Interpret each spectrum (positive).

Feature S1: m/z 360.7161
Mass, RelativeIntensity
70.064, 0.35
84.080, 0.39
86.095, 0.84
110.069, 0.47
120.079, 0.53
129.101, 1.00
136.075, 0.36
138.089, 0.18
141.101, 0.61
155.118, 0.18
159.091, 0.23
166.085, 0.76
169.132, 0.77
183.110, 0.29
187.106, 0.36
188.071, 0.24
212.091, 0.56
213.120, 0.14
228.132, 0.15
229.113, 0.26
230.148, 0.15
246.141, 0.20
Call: Fragments with one fitting formula: 86.095 C5H12N+, 84.080 C5H10N+, 70.064 C4H8N+. No confident formula. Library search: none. Elutes at 180 s.

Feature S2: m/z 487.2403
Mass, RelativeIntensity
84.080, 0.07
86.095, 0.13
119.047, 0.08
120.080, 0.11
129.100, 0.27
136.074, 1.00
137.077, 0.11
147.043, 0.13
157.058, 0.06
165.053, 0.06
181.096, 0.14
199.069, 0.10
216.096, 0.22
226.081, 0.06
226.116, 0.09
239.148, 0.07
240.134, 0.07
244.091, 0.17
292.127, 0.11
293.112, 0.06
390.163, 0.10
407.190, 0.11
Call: Tentative composition C21H35N4O9+. The call may need more than this one scan. Elutes at 180 s.
Peaks:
84.080 C5H10N+
86.095 C5H12N+
136.074 C8H10NO+
147.043 C9H7O2+
157.058 C6H9N2O3+
181.096 C9H13N2O2+
199.069 C8H11N2O4+
216.096 C8H14N3O4+
226.081 C9H12N3O4+
226.116 C10H16N3O3+
244.091 C9H14N3O5+
292.127 C14H18N3O4+
293.112 C14H17N2O5+
390.163 C19H24N3O6+ (C2H11NO3 lost)
407.190 C19H27N4O6+ (C2H8O3 lost)

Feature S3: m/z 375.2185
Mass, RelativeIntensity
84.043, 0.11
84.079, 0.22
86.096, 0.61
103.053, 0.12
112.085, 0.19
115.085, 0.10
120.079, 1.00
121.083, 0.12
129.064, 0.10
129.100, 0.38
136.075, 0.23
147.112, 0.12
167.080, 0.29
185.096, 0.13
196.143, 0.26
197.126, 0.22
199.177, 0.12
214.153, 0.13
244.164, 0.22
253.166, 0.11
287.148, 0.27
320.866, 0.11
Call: Fragments with one fitting formula: 115.085 C5H11N2O+, 86.096 C5H12N+, 84.079 C5H10N+. No confident formula. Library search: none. Elutes at 181 s.

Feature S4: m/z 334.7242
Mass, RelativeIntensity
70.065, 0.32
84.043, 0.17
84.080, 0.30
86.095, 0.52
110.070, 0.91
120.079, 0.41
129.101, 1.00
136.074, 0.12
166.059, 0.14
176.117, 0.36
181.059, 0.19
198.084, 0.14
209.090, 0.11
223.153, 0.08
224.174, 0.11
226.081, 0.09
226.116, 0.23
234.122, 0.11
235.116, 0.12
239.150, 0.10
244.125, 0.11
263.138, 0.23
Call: Fragments with one fitting formula: 86.095 C5H12N+, 84.080 C5H10N+, 70.065 C4H8N+. No confident formula. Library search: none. Elutes at 181 s.

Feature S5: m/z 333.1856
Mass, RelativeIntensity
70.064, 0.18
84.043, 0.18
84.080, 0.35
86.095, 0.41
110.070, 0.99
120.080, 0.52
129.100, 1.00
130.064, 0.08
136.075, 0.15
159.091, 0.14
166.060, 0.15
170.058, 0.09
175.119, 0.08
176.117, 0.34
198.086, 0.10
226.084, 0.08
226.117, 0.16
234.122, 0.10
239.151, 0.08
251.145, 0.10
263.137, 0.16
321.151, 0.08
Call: Fragments with one fitting formula: 86.095 C5H12N+, 84.080 C5H10N+, 70.064 C4H8N+. No confident formula. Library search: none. Elutes at 182 s.

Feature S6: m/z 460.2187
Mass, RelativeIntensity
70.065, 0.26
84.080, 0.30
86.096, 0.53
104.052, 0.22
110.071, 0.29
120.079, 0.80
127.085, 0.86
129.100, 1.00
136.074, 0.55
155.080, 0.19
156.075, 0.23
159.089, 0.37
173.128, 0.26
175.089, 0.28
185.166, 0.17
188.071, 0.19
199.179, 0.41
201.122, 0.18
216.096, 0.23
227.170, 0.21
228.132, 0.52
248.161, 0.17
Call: Tentatively Dicoumaroyl Spermidine, O=C(C=Cc1ccc(O)cc1)NCCCCNCCCNC(=O)C=Cc1ccc(O)cc1 (C25H31N3O4, [M+Na]+). This ion alone may not settle the call. Elutes at 183 s.
Peaks:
70.065 C4H8N+
84.080 C5H10N+
86.096 C5H12N+
110.071 C5H8N3+
127.085 C6H11N2O+
136.074 C8H10NO+
155.080 C7H11N2O2+
156.075 C6H10N3O2+
159.089 C8H12N2Na+
188.071 C11H10NO2+
199.179 C11H23N2O+

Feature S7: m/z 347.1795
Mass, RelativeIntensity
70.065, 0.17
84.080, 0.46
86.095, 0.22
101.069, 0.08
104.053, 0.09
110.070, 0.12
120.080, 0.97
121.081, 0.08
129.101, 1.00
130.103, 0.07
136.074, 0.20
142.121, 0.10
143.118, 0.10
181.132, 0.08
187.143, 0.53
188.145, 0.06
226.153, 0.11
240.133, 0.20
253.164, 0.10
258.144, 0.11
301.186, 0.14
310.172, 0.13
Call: Fragments with one fitting formula: 101.069 C4H9N2O+, 86.095 C5H12N+, 84.080 C5H10N+, 70.065 C4H8N+. Ranked ion formulas (unconfirmed): C15H27N2O7+, score 0.09. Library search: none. Elutes at 184 s.

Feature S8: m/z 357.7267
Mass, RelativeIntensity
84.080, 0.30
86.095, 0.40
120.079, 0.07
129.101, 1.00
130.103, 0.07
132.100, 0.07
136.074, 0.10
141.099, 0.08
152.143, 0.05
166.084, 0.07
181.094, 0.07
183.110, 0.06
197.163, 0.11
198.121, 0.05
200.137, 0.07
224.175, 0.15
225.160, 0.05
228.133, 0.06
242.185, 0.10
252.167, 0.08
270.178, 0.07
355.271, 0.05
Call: Fragments with one fitting formula: 152.143 C10H18N+, 86.095 C5H12N+, 84.080 C5H10N+. No confident formula. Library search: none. Elutes at 185 s.

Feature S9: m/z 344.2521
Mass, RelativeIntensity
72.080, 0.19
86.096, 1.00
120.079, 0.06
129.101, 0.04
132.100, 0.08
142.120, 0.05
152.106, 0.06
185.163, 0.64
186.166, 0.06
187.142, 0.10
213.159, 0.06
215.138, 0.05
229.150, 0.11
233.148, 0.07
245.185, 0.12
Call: Tentatively Val-Leu-Ile, CCC(C)C(NC(=O)C(CC(C)C)NC(=O)C(N)C(C)C)C(=O)O or a related isomer (C17H33N3O4, [M+H]+). Class: Polypeptides. Elutes at 189 s.
Possible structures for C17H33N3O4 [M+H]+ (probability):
Val-Ile-Ile, CCC(C)C(NC(=O)C(NC(=O)C(N)C(C)C)C(C)CC)C(=O)O: 0.06
Val-Ile-Leu, CCC(C)C(NC(=O)C(N)C(C)C)C(=O)NC(CC(C)C)C(=O)O: 0.04
Val-Leu-Ile, CCC(C)C(NC(=O)C(CC(C)C)NC(=O)C(N)C(C)C)C(=O)O: 0.03
not listed: 0.87
Peaks:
72.080 C4H10N+
86.096 C5H12N+
132.100 C6H14NO2+
152.106 C9H14NO+
185.163 C10H21N2O+
187.142 C9H19N2O2+
213.159 C11H21N2O2+
215.138 C10H19N2O3+
233.148 C10H21N2O4+
245.185 C12H25N2O3+ (C5H9NO lost)

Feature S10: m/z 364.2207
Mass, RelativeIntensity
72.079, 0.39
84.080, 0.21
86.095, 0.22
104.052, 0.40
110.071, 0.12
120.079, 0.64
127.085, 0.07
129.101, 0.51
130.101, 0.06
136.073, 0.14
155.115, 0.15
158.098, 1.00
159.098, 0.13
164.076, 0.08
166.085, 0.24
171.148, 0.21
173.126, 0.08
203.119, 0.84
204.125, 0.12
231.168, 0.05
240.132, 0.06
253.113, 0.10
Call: Ion C17H31N3NaO4+, likely [M+Na]+ of C17H31N3O4; structure open. This ion alone may not settle the call. Elutes at 189 s.
Peaks:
72.079 C4H10N+
84.080 C5H10N+
86.095 C5H12N+
110.071 C5H8N3+
136.073 C6H11NNaO+
155.115 C6H16N2NaO+
166.085 C9H12NO2+
171.148 C9H19N2O+
231.168 C11H23N2O3+
253.113 C10H18N2NaO4+

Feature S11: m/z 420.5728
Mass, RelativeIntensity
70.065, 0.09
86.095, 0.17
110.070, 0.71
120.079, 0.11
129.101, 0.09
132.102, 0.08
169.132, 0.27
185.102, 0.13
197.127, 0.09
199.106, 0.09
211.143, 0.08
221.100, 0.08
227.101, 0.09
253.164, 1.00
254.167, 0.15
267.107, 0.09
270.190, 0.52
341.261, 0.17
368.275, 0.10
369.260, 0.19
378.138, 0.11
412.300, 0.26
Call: Fragments with one fitting formula: 86.095 C5H12N+, 70.065 C4H8N+. No confident formula. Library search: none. Elutes at 190 s.

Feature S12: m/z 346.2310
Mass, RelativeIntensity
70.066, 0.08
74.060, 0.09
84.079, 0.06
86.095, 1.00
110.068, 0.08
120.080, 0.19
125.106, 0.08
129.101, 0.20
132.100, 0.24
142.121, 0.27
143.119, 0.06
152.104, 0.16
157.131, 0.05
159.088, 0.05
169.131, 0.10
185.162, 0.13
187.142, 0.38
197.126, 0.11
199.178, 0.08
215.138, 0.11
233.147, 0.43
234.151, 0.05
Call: Tentatively Thr-Leu-Ile, CCC(C)C(NC(=O)C(CC(C)C)NC(=O)C(N)C(C)O)C(=O)O or a related isomer (C16H31N3O5, [M+H]+). Elutes at 190 s.
Peaks:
70.066 C4H8N+
74.060 C3H8NO+
84.079 C5H10N+
86.095 C5H12N+
125.106 C7H13N2+
132.100 C6H14NO2+
142.121 C8H16NO+
185.162 C10H21N2O+
187.142 C9H19N2O2+
197.126 C10H17N2O2+
199.178 C11H23N2O+
215.138 C10H19N2O3+
233.147 C10H21N2O4+

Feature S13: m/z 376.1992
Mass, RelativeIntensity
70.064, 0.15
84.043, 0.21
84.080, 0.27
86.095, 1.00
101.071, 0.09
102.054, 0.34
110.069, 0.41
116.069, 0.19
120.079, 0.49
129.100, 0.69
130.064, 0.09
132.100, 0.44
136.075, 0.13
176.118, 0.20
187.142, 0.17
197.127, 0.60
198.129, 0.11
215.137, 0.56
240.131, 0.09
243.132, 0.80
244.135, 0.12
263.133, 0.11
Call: Fragments with one fitting formula: 116.069 C5H10NO2+, 102.054 C4H8NO2+, 101.071 C4H9N2O+, 86.095 C5H12N+, 84.080 C5H10N+, 70.064 C4H8N+. No confident formula. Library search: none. Elutes at 191 s.

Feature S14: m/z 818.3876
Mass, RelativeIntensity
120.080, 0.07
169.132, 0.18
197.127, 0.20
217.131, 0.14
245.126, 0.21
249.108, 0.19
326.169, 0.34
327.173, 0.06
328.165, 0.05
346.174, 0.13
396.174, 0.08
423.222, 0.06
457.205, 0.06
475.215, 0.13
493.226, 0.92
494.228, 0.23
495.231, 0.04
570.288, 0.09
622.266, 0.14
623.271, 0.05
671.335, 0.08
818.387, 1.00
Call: Ion C38H56N7O13+, likely [M+H]+ of C38H55N7O13; structure open. Elutes at 191 s.
Possible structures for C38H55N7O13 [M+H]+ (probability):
CC(C)C(NC(=O)C1CCCN1)C(=O)NC(CCC(=O)O)C(=O)N1CCCC1C(=O)NC(Cc1ccccc1)C(=O)NC(C(=O)NC(CCC(=O)O)C(=O)O)C(C)O (in silico): 0.19
not listed: 0.81
Peaks:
169.132 C9H17N2O+
197.127 C10H17N2O2+
217.131 C13H17N2O+
245.126 C14H17N2O2+
328.165 C18H22N3O3+
818.387 C38H56N7O13+ precursor

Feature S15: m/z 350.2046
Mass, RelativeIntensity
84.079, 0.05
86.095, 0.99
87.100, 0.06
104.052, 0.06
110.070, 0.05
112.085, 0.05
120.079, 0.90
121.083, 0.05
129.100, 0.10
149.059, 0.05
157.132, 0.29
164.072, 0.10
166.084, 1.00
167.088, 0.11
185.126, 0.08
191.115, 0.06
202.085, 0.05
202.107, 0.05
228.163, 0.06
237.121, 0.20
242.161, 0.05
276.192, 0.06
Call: Tentatively Ile-Ala-Phe, CCC(C)C(N)C(=O)NC(C)C(=O)NC(Cc1ccccc1)C(=O)O or a related isomer (C18H27N3O4, [M+H]+). Elutes at 192 s.
Possible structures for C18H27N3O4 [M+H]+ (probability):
Ile-Ala-Phe, CCC(C)C(N)C(=O)NC(C)C(=O)NC(Cc1ccccc1)C(=O)O: 0.69
Leu-Ala-Phe, CC(C)CC(N)C(=O)NC(C)C(=O)NC(Cc1ccccc1)C(=O)O: 0.06
not listed: 0.25
Peaks:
84.079 C5H10N+
86.095 C5H12N+
110.070 C5H8N3+
112.085 C5H10N3+
149.059 C9H9O2+
157.132 C8H17N2O+
166.084 C9H12NO2+
185.126 C9H17N2O2+
191.115 C11H15N2O+
202.085 C12H12NO2+
202.107 C9H16NO4+
237.121 C12H17N2O3+

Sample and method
Sample origin: Mus musculus
Mass spectrometer: impact
Method: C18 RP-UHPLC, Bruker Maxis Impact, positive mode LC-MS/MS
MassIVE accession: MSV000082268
